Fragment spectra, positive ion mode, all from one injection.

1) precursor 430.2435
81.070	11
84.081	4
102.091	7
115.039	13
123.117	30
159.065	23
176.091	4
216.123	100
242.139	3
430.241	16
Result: Likely COC(=O)CCC(=O)OCCN1C(C)(C)CC(OC(=O)CCC(=O)OC)CC1(C)C (C21H35NO8, [M+H]+). Class: Carboxylic acids and derivatives. Estimated probability 0.78. Observed at 186 s.
Fragment ions: m/z 81.070 C6H9+; m/z 84.081 C5H10N+ tetrahydropyridinium (piperidine type); m/z 102.091 C5H12NO+; m/z 115.039 C5H7O3+; m/z 123.117 C9H15+; m/z 159.065 C7H11O4+; m/z 216.123 C10H18NO4+; m/z 430.241 C21H36NO8+ precursor
Structure candidates for C21H35NO8 [M+H]+, most likely first: COC(=O)CCC(=O)OCCN1C(C)(C)CC(OC(=O)CCC(=O)OC)CC1(C)C 0.78; something else 0.22

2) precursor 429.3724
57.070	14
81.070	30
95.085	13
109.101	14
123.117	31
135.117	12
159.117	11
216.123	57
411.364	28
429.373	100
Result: Composition C29H49O2+; not identified further. Estimated probability 0.99. Observed at 187 s.
Fragment ions: m/z 57.070 C4H9+; m/z 81.070 C6H9+; m/z 95.085 C7H11+; m/z 109.101 C8H13+; m/z 123.117 C9H15+; m/z 135.117 C10H15+; m/z 159.117 C12H15+; m/z 411.364 C29H47O+ (H2O lost); m/z 429.373 C29H49O2+ precursor
Structure candidates for C29H48O2 [M+H]+, most likely first: CCC(CCC(C)C1CCC2C3C(=O)C=C4CC(O)CCC4(C)C3CCC12C)C(C)C 0.28; Stigmastane-3,6-dione, CCC(CCC(C)C1CCC2C3CC(=O)C4CC(=O)CCC4(C)C3CCC12C)C(C)C 0.09; CCC(CCC(C)C1CCC2C3C(C=O)=C4CC(O)CCC4(C)C3CCC12C)C(C)C 0.07; something else 0.56

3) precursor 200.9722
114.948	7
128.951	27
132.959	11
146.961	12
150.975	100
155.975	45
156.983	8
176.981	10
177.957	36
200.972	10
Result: Reads as inorganic or metal-containing ion. Estimated probability 0.80. Observed at 189 s.

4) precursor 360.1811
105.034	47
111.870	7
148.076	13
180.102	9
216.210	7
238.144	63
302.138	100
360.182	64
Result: Ranked ion formulas (unconfirmed): C20H26NO5+ (86% of fragment height). If C20H26NO5+: fragment formulas: 302.138 C17H20NO4+, 238.144 C13H20NO3+, 180.102 C10H14NO2+, 105.034 C7H5O+. Observed at 203 s.

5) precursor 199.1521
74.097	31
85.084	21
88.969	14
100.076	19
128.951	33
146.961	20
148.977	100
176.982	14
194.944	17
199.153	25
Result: No annotation. Observed at 205 s.

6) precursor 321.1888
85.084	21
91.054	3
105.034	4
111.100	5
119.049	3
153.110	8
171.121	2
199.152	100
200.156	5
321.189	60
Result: Ranked ion formulas (unconfirmed): C19H29O2S+ (64% of fragment height). Observed at 206 s.

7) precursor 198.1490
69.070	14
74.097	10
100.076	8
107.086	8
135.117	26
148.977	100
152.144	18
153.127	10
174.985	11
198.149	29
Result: Composition C11H20NO2+; not identified further. Another ion of the same compound would help confirm this. Some main peaks are unassigned, so the spectrum may be mixed. Observed at 211 s.

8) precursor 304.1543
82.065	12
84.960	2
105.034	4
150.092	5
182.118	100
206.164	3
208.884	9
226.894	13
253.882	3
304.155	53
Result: Likely Cocaine, COC(=O)C1C(OC(=O)c2ccccc2)CC2CCC1N2C (C17H21NO4, [M+H]+). Class: Benzene and substituted derivatives. Estimated probability 0.70. Observed at 212 s.
Fragment ions: m/z 82.065 C5H8N+; m/z 150.092 C9H12NO+; m/z 182.118 C10H16NO2+; m/z 304.155 C17H22NO4+ precursor
Structure candidates for C17H21NO4 [M+H]+, most likely first: Cocaine, COC(=O)C1C(OC(=O)c2ccccc2)CC2CCC1N2C 0.70; something else 0.30

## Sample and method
MS platform: Q Exactive
Run type: blank
Method: C18 RP-UHPLC Q Exactive positive
Title: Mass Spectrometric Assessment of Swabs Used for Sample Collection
